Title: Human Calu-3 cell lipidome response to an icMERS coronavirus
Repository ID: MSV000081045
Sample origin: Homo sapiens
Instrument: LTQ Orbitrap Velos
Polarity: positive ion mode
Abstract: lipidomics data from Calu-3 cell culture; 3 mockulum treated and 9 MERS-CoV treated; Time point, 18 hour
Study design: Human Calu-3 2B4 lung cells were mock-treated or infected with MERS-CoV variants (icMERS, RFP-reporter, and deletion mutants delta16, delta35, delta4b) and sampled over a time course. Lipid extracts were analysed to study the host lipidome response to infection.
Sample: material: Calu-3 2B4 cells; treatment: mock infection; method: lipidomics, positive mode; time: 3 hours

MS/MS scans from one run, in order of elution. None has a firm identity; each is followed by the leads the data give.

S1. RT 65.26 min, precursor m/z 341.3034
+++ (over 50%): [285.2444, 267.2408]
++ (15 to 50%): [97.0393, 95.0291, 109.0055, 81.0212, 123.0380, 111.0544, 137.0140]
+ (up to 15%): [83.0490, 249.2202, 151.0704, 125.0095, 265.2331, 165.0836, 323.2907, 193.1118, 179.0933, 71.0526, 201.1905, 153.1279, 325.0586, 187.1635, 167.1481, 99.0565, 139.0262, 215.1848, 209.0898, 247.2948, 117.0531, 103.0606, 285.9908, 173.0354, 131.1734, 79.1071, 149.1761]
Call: Tentative composition C21H41O3+. A better scan would help confirm this. Much of the strong signal is not assigned to this ion.

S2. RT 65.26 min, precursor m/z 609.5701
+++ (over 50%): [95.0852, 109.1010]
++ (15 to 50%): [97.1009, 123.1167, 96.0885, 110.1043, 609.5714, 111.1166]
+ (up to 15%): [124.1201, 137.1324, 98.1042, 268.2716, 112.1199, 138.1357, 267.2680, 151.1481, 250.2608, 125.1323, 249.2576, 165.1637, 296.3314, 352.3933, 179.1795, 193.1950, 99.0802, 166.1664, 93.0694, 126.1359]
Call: Tentative composition C39H75O4+. The selected precursor is its M+2 isotope peak.

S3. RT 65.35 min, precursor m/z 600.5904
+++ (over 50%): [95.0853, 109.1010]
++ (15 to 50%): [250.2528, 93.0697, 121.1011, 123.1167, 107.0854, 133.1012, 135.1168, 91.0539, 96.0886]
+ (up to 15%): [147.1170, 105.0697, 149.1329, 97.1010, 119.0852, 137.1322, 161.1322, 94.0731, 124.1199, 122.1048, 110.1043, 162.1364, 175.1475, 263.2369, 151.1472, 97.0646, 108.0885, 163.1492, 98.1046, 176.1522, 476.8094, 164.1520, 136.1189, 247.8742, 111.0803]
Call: Formula candidates: C37H78NO4+ 0.79. Top candidate: [M+NH4]+ of C37H74O4. Under C37H78NO4+: fragments: 263.2369 C18H31O+, 250.2528 C17H32N+, 175.1475 C13H19+, 161.1322 C12H17+, 151.1472 C11H19+, 149.1329 C11H17+, 147.1170 C11H15+, 137.1322 C10H17+, 135.1168 C10H15+, 133.1012 C10H13+, 123.1167 C9H15+, 121.1011 C9H13+, 119.0852 C9H11+, 109.1010 C8H13+, 107.0854 C8H11+, 105.0697 C8H9+, 97.1010 C7H13+, 97.0646 C6H9O+, 95.0853 C7H11+, 93.0697 C7H9+, 91.0539 C7H7+. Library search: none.

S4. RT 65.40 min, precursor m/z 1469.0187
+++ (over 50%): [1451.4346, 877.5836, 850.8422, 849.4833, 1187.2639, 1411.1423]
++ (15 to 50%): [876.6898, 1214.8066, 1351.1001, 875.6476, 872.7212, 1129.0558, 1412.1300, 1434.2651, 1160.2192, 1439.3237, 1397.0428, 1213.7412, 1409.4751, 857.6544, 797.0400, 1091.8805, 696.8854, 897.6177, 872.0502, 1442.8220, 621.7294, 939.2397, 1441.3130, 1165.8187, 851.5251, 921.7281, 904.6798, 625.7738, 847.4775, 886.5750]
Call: Tentative composition C81H148NO17P2+. A better scan would help confirm this. Much of the strong signal is not assigned to this ion.

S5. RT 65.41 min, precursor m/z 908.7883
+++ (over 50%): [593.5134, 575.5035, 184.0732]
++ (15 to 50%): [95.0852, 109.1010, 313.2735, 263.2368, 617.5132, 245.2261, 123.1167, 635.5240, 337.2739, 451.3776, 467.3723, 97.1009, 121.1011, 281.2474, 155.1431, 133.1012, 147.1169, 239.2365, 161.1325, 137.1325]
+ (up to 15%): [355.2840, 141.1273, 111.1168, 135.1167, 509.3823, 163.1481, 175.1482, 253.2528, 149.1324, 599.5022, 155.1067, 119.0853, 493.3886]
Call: Low-mass fragments fit 163.1481 C12H19+, 161.1325 C12H17+, 155.1431 C10H19O+, 155.1067 C9H15O2+, 149.1324 C11H17+, 147.1169 C11H15+, 141.1273 C9H17O+, 137.1325 C10H17+, 135.1167 C10H15+, 133.1012 C10H13+, 123.1167 C9H15+, 121.1011 C9H13+, 119.0853 C9H11+, 111.1168 C8H15+, 109.1010 C8H13+, 97.1009 C7H13+, 95.0852 C7H11+. No confident formula. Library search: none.

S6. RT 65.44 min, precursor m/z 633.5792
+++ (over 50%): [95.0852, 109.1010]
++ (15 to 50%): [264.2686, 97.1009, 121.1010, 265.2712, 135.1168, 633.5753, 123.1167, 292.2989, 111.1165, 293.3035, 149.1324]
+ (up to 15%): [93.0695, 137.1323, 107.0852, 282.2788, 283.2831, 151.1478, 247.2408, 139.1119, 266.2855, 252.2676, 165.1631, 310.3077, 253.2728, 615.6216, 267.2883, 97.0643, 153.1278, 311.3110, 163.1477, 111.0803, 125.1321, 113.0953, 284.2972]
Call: Tentative composition C41H77O4+. A better scan would help confirm this.
Annotated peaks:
  93.0695 C7H9+
  95.0852 C7H11+
  97.1009 C7H13+
  107.0852 C8H11+
  109.1010 C8H13+
  111.1165 C8H15+
  121.1010 C9H13+
  123.1167 C9H15+
  135.1168 C10H15+
  137.1323 C10H17+
  139.1119 C9H15O+
  149.1324 C11H17+
  151.1478 C11H19+
  165.1631 C12H21+
  633.5753 precursor

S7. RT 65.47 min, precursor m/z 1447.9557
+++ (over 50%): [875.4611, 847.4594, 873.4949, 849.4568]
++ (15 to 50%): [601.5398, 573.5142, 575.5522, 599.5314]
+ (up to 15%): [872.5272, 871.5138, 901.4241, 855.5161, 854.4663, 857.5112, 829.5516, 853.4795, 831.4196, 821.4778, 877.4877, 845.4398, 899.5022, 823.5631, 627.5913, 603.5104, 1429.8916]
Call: Tentative composition C79H142NaO17P2+. Another ion of the same compound would help confirm this. Much of the strong signal is not assigned to this ion.

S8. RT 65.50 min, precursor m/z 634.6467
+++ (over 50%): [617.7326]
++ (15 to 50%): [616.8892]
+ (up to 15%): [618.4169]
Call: Tentative composition C42H84NO2+. Much of the strong signal is not assigned to this ion.

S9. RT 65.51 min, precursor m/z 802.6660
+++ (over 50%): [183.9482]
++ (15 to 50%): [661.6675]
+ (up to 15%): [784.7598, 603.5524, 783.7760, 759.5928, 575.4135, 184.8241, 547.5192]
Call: The ion is C46H93NO7P+. A better scan would help confirm this. Much of the strong signal is not assigned to this ion.

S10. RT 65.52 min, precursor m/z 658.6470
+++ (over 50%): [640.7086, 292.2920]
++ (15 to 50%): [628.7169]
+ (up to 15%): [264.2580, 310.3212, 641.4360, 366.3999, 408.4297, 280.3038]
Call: The ion is C44H84NO2+. A better scan would help confirm this. Much of the strong signal is not assigned to this ion.

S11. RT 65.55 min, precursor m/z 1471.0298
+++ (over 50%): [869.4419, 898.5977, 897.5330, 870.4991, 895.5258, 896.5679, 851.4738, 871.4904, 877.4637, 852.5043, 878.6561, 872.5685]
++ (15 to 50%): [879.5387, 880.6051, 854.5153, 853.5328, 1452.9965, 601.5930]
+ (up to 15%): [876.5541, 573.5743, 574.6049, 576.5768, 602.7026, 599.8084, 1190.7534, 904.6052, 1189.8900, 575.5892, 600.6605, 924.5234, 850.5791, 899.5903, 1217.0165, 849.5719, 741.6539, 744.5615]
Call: Tentative composition C81H150NO17P2+. A better scan would help confirm this. Much of the strong signal is not assigned to this ion.

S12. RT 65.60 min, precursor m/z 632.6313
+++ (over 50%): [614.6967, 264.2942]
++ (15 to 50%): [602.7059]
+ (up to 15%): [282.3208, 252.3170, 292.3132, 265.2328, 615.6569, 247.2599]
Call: The ion is C42H82NO2+. A better scan would help confirm this. Much of the strong signal is not assigned to this ion.

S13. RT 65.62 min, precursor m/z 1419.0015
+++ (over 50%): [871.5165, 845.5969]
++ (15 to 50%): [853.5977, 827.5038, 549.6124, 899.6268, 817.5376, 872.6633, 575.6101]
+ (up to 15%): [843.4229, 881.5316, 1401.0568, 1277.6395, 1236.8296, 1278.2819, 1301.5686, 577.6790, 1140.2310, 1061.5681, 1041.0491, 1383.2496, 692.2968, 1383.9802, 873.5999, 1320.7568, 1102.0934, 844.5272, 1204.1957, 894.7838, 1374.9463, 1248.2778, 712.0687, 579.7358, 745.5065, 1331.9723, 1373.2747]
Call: Tentative composition C77H146NO17P2+. Much of the strong signal is not assigned to this ion.

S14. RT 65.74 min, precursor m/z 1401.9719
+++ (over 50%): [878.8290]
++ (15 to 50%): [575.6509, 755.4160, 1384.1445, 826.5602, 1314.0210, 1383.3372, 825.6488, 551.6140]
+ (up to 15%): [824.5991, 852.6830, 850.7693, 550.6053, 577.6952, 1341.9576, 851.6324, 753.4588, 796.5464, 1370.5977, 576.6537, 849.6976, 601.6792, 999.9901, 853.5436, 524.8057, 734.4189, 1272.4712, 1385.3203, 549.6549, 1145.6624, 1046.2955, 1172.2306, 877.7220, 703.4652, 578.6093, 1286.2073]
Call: Tentative composition C77H143O17P2+. Another ion of the same compound would help confirm this. Much of the strong signal is not assigned to this ion.

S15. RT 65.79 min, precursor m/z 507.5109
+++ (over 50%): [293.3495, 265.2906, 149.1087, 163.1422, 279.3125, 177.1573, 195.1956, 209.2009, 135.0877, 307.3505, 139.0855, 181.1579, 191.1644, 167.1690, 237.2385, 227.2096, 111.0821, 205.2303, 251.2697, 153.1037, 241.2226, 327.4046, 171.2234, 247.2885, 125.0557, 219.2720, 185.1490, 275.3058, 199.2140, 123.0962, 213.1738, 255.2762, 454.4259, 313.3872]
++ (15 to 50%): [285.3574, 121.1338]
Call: Tentative composition C34H67O2+. A better scan would help confirm this.
